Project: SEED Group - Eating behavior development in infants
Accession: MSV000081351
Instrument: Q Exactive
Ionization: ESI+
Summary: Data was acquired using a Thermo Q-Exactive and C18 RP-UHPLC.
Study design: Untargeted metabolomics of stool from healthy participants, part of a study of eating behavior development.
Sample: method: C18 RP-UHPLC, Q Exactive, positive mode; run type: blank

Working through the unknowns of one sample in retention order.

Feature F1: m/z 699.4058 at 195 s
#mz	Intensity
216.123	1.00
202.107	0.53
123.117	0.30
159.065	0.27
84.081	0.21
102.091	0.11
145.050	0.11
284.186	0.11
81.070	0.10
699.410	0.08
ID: By mass alone: 145.050 C6H9O4+, 123.117 C9H15+, 102.091 C5H12NO+, 84.081 C5H10N+, 81.070 C6H9+. Commonly read as 84.081 (lysine or pipecolate immonium), though other structures fit. Tentative formulas, best first: C35H59N2O12+, score 0.21. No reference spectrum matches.

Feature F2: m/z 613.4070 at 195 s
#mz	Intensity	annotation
130.123	1.00	C7H16NO+
230.138	0.55	C11H20NO4+
202.108	0.32	C9H16NO4+
613.412	0.28	precursor
84.081	0.27	C5H10N+
123.117	0.26	C9H15+
173.081	0.07	C8H13O4+
184.170	0.06	C11H22NO+
156.138	0.06	C9H18NO+
81.070	0.04	C6H9+
ID: Best ion formula, uncertain: C32H57N2O9+. This scan alone may not settle the call.

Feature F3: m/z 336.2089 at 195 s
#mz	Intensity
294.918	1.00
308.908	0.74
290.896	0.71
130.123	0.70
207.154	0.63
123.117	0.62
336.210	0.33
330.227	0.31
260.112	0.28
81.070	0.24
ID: By mass alone: 130.123 C7H16NO+, 123.117 C9H15+, 81.070 C6H9+. No formula scored well. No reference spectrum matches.

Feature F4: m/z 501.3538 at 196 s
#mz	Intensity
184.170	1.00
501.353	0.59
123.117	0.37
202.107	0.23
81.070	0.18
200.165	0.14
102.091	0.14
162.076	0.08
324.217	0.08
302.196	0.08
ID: By mass alone: 162.076 C6H12NO4+, 123.117 C9H15+, 102.091 C5H12NO+, 81.070 C6H9+. Tentative formulas, best first: C26H49N2O7+, score 0.38. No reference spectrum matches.

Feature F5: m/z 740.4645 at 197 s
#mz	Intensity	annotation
89.060	1.00	C4H9O2+ from *CCOCCO
133.086	0.72	C6H13O3+ from *CCOCCOCCO
87.044	0.21	C4H7O2+
177.113	0.15	C8H17O4+ from *CCOCCOCCOCCO
216.123	0.07	C10H18NO4+
131.070	0.05	C6H11O3+
84.081	0.05
244.118	0.04	C11H18NO5+
363.867	0.04
175.097	0.04	C8H15O4+
ID: Likely HO-PEG16-OH, OCCOCCOCCOCCOCCOCCOCCOCCOCCOCCOCCOCCOCCOCCOCCOCCO (C32H66O17, [M+NH4]+).
Possible structures for C32H66O17 [M+NH4]+ (probability): HO-PEG16-OH, OCCOCCOCCOCCOCCOCCOCCOCCOCCOCCOCCOCCOCCOCCOCCOCCO 82%; not listed 18%

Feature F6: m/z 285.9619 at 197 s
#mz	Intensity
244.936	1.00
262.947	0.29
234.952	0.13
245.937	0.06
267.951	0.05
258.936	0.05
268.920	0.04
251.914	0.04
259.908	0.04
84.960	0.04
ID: Reads as inorganic or metal-containing ion.

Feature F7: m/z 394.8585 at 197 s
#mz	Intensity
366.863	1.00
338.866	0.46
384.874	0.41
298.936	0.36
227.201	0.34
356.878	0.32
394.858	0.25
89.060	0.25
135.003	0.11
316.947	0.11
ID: Reads as inorganic or metal-containing ion.

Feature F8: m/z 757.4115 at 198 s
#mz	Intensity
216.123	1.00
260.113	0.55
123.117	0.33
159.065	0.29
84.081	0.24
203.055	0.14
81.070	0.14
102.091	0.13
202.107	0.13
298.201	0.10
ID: By mass alone: 159.065 C7H11O4+, 123.117 C9H15+, 102.091 C5H12NO+, 84.081 C5H10N+, 81.070 C6H9+. Commonly read as 84.081 (lysine or pipecolate immonium), though other structures fit. Tentative formulas, best first: C37H61N2O14+, score 0.30. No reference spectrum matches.

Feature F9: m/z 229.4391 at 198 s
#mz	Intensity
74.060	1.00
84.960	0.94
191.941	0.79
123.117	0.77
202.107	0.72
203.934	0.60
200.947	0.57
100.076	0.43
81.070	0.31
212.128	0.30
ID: No formula scored well. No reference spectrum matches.

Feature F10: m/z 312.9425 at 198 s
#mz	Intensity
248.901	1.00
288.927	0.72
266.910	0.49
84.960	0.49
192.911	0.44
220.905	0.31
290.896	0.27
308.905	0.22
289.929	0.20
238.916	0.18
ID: Reads as inorganic or metal-containing ion.

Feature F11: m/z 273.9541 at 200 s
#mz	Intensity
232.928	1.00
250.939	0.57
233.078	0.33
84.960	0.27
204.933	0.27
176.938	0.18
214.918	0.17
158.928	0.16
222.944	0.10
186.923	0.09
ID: Reads as inorganic or metal-containing ion.

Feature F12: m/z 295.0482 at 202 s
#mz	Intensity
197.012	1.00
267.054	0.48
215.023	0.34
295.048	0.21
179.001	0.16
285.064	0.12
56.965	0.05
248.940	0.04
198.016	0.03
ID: Reads as metal adduct ion.

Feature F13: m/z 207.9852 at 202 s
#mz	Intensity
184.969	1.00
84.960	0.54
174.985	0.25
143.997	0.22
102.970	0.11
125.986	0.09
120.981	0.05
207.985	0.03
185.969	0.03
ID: Reads as inorganic or metal-containing ion.

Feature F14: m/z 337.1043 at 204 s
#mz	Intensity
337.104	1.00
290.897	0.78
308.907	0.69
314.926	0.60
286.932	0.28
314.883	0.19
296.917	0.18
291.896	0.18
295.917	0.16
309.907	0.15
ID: Composition C18H18NaO5+; not identified further. This ion alone may not settle the call. Some main peaks are unassigned, so the spectrum may be mixed.

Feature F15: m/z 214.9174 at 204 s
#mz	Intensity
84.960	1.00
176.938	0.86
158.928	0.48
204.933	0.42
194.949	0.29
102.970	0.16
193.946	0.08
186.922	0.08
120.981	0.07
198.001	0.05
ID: Reads as inorganic or metal-containing ion.

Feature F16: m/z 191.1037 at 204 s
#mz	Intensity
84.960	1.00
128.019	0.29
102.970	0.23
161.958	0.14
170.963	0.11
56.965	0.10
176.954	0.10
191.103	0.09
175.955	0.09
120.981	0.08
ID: No formula scored well. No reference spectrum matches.

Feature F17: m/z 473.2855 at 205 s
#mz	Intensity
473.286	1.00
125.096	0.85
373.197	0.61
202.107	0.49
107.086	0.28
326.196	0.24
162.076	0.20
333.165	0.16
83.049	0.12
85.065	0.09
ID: Tentative formulas, best first: C23H41N2O8+, score 0.63. If C23H41N2O8+: main product ions: 373.197 C17H29N2O7+, 333.165 C14H25N2O7+, 326.196 C17H28NO5+, 202.107 C9H16NO4+, 162.076 C6H12NO4+, 125.096 C8H13O+, 107.086 C8H11+, 85.065 C5H9O+, 83.049 C5H7O+. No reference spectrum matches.

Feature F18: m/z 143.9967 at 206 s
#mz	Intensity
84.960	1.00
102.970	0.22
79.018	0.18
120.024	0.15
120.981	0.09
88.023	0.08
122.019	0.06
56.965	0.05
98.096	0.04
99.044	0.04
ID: Reads as inorganic or metal-containing ion.

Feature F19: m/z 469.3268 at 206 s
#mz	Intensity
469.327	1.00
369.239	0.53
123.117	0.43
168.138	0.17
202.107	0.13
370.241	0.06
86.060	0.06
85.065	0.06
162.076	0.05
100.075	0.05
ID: Tentative formulas, best first: C25H45N2O6+, score 0.62. If C25H45N2O6+: assigned ions: 369.239 C19H33N2O5+, 202.107 C9H16NO4+, 168.138 C10H18NO+, 162.076 C6H12NO4+, 123.117 C9H15+, 100.075 C5H10NO+, 86.060 C4H8NO+, 85.065 C5H9O+. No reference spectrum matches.

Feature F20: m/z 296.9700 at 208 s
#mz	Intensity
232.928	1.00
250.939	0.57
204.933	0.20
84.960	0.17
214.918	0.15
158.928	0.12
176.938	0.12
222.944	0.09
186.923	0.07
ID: Reads as inorganic or metal-containing ion.

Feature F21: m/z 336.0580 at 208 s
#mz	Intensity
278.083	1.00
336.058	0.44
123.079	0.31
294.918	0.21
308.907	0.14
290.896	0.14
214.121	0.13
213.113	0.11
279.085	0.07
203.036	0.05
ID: No formula scored well. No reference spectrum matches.

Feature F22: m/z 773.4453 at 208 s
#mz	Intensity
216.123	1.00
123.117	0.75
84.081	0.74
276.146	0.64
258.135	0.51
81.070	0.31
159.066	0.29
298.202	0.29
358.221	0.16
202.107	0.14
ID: By mass alone: 123.117 C9H15+, 84.081 C5H10N+, 81.070 C6H9+. Commonly read as 84.081 (lysine or pipecolate immonium), though other structures fit. No formula scored well. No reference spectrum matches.

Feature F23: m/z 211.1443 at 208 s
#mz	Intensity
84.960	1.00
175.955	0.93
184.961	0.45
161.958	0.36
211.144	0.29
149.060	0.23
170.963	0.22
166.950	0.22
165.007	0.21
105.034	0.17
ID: Best ion formula, uncertain: C11H19N2O2+. This ion alone may not settle the call. Some main peaks are unassigned, so the spectrum may be mixed.

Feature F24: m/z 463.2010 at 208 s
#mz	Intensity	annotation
279.091	1.00	C12H15N4O2S+
167.107	0.50	C10H15O2+
204.044	0.45
85.065	0.39	C5H9O+
149.096	0.21	C10H13O+
124.087	0.21	C6H10N3+
107.086	0.20	C8H11+
156.011	0.18	C6H6NO2S+
121.101	0.17	C9H13+
109.065	0.16	C7H9O+
ID: Ion C22H31N4O5S+, likely [M+H]+ of C22H30N4O5S; structure open.

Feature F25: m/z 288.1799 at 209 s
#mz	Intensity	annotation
100.076	1.00	C5H10NO+
123.117	0.74	C9H15+
90.977	0.64
74.060	0.51	C3H8NO+
72.081	0.48	C4H10N+
156.138	0.36	C9H18NO+ from *C1CC(C)(C)N(O)C(C)(C)C1
81.070	0.22	C6H9+
58.066	0.21	C3H8N+
115.039	0.17	C5H7O3+ from *C(=O)CCC(=O)OC
220.935	0.17
ID: Likely COC(=O)CCC(=O)OC1CC(C)(C)N(O)C(C)(C)C1 (C14H25NO5, [M+H]+).
Possible structures for C14H25NO5 [M+H]+ (probability): COC(=O)CCC(=O)OC1CC(C)(C)N(O)C(C)(C)C1 72%; not listed 28%

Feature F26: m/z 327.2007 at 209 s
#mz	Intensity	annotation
89.060	1.00	C4H9O2+ from *CCOCCO
133.086	0.49	C6H13O3+ from *CCOCCOCCO
298.936	0.16
177.112	0.11	C8H17O4+ from *CCOCCOCCOCCO
226.916	0.10
316.947	0.06
244.926	0.05
286.931	0.05
263.904	0.04
ID: Likely heptaethylene glycol, OCCOCCOCCOCCOCCOCCOCCO (C14H30O8, [M+H]+). This scan alone may not settle the call.
Possible structures for C14H30O8 [M+H]+ (probability): heptaethylene glycol, OCCOCCOCCOCCOCCOCCOCCO 81%; not listed 19%

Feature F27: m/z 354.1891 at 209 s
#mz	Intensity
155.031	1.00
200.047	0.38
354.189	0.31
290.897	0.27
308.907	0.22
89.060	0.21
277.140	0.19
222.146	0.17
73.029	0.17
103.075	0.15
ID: Precursor loses C5H8O4 to 222.146. By mass alone: 103.075 C5H11O2+, 89.060 C4H9O2+, 73.029 C3H5O2+. Commonly read as 89.060 (polyethylene glycol unit), though other structures fit. No formula scored well. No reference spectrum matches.

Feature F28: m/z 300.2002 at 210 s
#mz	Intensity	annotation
89.060	1.00	C4H9O2+ from *CCOCCO
133.086	0.52	C6H13O3+ from *CCOCCOCCO
204.933	0.42
283.175	0.41	C12H27O7+
248.939	0.29
276.955	0.25
236.921	0.21
123.117	0.18	C9H15+
222.944	0.17
177.112	0.14
ID: Likely Hexaethylene glycol, OCCOCCOCCOCCOCCOCCO (C12H26O7, [M+NH4]+).
Possible structures for C12H26O7 [M+NH4]+ (probability): Hexaethylene glycol, OCCOCCOCCOCCOCCOCCO 80%; not listed 20%

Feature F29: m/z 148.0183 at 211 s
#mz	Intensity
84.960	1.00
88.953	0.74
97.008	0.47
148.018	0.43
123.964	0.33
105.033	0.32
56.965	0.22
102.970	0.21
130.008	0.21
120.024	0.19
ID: Precursor loses H2O to 130.008, CO to 120.024. No formula scored well. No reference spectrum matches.

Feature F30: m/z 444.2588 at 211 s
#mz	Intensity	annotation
230.139	1.00	C11H20NO4+
216.123	0.86	C10H18NO4+
123.117	0.51	C9H15+
444.259	0.46	precursor
159.065	0.27	C7H11O4+
173.081	0.22	C8H13O4+
81.070	0.19	C6H9+
102.091	0.17	C5H12NO+
84.081	0.15	C5H10N+
129.055	0.13	C6H9O3+
ID: Best ion formula, uncertain: C22H38NO8+.
Possible structures for C22H37NO8 [M+H]+ (probability): CCOC(=O)CCC(=O)OCCN1C(C)(C)CC(OC(=O)CCC(=O)OC)CC1(C)C (in silico) 12%; not listed 88%
